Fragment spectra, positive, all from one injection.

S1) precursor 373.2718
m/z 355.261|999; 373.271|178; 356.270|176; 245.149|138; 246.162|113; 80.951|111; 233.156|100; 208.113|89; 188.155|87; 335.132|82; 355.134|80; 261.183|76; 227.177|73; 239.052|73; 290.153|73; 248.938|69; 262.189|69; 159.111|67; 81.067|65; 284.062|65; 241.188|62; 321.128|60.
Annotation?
Ion C24H37O3+, likely [M+H]+ of C24H36O3; structure open. Estimated probability 0.74. RT 3.7 min.
Ranked candidates for C24H40O5 [M+H-2H2O]+: Muricholic acid, CC(CCC(=O)O)C1CCC2C3C(O)C(O)C4CC(O)CCC4(C)C3CCC12C: 0.10 | none of these: 0.90
Peak formulas, by exact mass: 373.271: C24H37O3+ precursor | 355.261: C24H35O2+ (H2O lost) | 261.183: C17H25O2+ | 227.177: C17H23+

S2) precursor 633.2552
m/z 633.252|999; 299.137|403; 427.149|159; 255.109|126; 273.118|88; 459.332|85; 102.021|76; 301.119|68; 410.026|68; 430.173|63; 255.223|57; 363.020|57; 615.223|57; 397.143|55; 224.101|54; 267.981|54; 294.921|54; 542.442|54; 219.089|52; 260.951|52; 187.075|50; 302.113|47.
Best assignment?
Best ion formula, uncertain: C33H37N4O9+. This spectrum alone may not be enough to confirm it. Estimated probability 0.67. RT 3.7 min.
Peak formulas, by exact mass: 633.252: C33H37N4O9+ precursor | 430.173: C25H24N3O4+ | 299.137: C17H19N2O3+ | 224.101: C10H14N3O3+ | 187.075: C12H11O2+

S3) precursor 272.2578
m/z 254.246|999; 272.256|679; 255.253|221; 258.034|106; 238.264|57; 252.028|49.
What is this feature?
Ion C16H34NO2+, likely [M+H]+ of C16H33NO2; structure open. Estimated probability 0.72. RT 3.8 min.
Ranked candidates for C16H33NO2 [M+H]+: 3-dehydrohexadecasphinganine, CCCCCCCCCCCCCC(=O)C(N)CO: 0.27 | N-decyl-5-hydroxyhexanamide, CCCCCCCCCCNC(=O)CCCC(C)O: 0.03 | none of these: 0.70
Peak formulas, by exact mass: 272.256: C16H34NO2+ precursor | 254.246: C16H32NO+ (H2O lost)

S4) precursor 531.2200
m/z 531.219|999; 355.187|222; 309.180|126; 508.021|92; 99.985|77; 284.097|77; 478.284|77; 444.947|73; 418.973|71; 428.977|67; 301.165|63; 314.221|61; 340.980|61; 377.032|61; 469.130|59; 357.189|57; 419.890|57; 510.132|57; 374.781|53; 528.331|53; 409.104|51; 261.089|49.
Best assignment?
Best ion formula, uncertain: C26H36NaO10+. RT 3.8 min.

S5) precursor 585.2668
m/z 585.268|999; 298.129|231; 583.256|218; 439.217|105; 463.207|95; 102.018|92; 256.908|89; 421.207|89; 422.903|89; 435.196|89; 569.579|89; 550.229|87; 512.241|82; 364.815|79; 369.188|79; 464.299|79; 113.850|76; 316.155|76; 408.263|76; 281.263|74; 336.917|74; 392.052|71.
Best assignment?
Best ion formula, uncertain: C33H37N4O6+. This scan alone may not settle the call. RT 3.8 min.

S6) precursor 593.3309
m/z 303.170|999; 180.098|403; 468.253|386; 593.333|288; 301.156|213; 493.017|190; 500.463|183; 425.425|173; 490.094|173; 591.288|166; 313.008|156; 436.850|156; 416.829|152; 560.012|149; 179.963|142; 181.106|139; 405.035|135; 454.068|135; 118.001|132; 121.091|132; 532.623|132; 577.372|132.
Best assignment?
Ion C33H45N4O6+, likely [M+H]+ of C33H44N4O6; structure open. Some main peaks are unassigned, so the spectrum may be mixed. RT 3.8 min.

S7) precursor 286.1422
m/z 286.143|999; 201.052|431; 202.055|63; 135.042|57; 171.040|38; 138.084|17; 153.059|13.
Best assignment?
Ion formula C17H20NO3+; adduct and structure open. Likely class: Benzodioxoles. This scan alone may not settle the call. Estimated probability 0.96. RT 3.9 min.
Peak formulas, by exact mass: 286.143: C17H20NO3+ precursor | 201.052: C12H9O3+ (C5H11N lost)

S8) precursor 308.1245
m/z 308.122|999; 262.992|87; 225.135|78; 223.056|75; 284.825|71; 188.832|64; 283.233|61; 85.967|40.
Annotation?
Ion formula C17H19NNaO3+; adduct and structure open. Another ion of the same compound would help confirm this. RT 3.9 min.

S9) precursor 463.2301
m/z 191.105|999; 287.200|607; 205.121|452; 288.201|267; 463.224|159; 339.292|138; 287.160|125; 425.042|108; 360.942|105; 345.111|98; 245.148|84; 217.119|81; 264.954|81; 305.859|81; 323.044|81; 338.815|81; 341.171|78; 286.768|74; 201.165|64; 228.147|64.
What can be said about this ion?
Best ion formula, uncertain: C25H35O8+. This scan alone may not settle the call. Estimated probability 0.81. RT 4.0 min.
Peak formulas, by exact mass: 341.171: C21H25O4+ | 287.200: C19H27O2+ | 287.160: C18H23O3+ | 217.119: C14H17O2+ | 205.121: C13H17O2+ | 201.165: C15H21+ | 191.105: C12H15O2+

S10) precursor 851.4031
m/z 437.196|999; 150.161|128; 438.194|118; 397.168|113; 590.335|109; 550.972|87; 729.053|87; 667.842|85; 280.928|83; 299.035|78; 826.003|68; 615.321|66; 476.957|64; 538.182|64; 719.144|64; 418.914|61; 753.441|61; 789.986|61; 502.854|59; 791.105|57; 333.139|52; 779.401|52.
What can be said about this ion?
Best ion formula, uncertain: C48H60NaO12+. This scan alone may not settle the call. Estimated probability 0.77. RT 4.0 min.
Peak formulas, by exact mass: 333.139: C11H25O11+

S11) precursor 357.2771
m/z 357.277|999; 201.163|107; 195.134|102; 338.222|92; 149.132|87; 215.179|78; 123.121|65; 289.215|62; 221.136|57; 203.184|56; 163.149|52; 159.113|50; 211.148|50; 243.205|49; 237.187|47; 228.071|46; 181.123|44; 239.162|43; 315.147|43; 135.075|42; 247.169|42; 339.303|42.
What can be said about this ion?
Best ion formula, uncertain: C24H37O2+. RT 4.1 min.

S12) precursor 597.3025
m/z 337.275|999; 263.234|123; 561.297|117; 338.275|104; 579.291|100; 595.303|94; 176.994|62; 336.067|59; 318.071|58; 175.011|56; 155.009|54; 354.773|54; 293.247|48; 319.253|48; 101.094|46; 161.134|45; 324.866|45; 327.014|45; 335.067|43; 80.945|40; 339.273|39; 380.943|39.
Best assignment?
Tentatively the lipid LPI 18:2 (C27H49O12P, [M+H]+). Estimated probability 0.58. RT 4.2 min.
Peak formulas, by exact mass: 579.291: C27H48O11P+ (H2O lost) | 337.275: C21H37O3+ | 293.247: C19H33O2+ | 263.234: C18H31O+ | 176.994: C5H6O5P+ | 155.009: C3H8O5P+ | 101.094: C6H13O+

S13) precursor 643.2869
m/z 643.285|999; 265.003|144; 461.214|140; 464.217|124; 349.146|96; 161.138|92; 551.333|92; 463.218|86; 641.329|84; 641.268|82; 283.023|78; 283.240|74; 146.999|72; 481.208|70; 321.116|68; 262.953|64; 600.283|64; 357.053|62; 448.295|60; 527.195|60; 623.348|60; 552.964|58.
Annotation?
Precursor loses HNCO to 600.283, C6H12O6 to 463.218. RT 4.2 min.

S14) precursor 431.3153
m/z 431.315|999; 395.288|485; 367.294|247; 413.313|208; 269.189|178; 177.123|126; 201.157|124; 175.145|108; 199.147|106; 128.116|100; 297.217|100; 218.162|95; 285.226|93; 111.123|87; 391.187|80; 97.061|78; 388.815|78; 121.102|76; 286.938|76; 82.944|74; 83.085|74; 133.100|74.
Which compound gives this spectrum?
Best ion formula, uncertain: C27H43O4+. RT 4.4 min.

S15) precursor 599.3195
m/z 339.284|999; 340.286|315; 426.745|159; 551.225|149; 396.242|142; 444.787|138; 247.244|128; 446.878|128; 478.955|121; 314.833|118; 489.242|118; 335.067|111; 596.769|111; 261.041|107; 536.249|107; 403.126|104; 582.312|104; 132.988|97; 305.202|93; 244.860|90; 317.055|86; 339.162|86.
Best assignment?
Best ion formula, uncertain: C27H52O12P+. This scan alone may not settle the call. RT 4.4 min.

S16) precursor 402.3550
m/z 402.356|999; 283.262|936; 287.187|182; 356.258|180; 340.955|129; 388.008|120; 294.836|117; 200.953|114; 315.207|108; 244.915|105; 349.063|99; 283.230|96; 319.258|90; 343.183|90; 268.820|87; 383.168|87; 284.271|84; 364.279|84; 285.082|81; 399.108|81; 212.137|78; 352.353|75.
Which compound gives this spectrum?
Ion formula C23H48NO4+; adduct and structure open. This scan alone may not settle the call. RT 4.6 min.

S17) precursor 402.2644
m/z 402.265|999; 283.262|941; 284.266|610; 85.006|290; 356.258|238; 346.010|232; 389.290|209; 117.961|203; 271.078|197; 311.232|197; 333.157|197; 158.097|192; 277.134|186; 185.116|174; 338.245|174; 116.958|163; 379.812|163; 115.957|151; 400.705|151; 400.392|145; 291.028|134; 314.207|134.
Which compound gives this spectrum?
Best ion formula, uncertain: C24H36NO4+. This scan alone may not settle the call. RT 4.6 min.

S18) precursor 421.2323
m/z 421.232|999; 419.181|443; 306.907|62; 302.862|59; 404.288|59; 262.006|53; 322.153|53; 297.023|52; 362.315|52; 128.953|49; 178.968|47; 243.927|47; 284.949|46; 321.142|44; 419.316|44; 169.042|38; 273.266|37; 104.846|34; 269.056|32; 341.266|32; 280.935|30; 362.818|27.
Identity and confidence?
Ion formula C18H39NaO7P+; adduct and structure open. This scan alone may not settle the call. RT 4.6 min.

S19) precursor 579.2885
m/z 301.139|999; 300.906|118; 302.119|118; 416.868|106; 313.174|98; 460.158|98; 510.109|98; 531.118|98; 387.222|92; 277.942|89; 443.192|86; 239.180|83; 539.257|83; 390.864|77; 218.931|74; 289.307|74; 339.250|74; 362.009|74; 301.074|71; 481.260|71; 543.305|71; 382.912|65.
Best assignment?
Best ion formula, uncertain: C32H44NaO8+. This scan alone may not settle the call. Estimated probability 0.85. RT 4.7 min.
Peak formulas, by exact mass: 481.260: C29H37O6+ (C3H7NaO2 lost) | 313.174: C18H26NaO3+ | 301.139: C16H22NaO4+ | 239.180: C18H23+

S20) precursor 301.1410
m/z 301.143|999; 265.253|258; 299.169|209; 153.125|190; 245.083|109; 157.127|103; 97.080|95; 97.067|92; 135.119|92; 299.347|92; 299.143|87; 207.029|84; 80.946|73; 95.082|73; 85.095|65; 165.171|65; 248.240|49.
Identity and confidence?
Best ion formula, uncertain: C16H22NaO4+. This scan alone may not settle the call. RT 4.7 min.

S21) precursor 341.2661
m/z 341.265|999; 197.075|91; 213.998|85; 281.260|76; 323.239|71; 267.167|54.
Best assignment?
Ion formula C18H38NaO4+; adduct and structure open. Another ion of the same compound would help confirm this. RT 4.9 min.

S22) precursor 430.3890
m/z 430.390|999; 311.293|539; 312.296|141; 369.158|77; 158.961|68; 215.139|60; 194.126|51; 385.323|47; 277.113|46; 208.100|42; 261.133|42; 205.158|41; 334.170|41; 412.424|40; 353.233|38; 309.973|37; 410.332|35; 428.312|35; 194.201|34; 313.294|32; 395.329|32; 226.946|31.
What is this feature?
Best ion formula, uncertain: C25H52NO4+. Estimated probability 0.53. RT 4.9 min.
Peak formulas, by exact mass: 430.390: C25H52NO4+ precursor | 311.293: C20H39O2+ | 205.158: C14H21O+

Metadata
Source: Homo sapiens
Instrument: maXis
Study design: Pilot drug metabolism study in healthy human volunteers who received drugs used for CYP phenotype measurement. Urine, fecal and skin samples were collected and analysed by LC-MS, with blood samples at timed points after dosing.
Dataset: DrugMetabolism
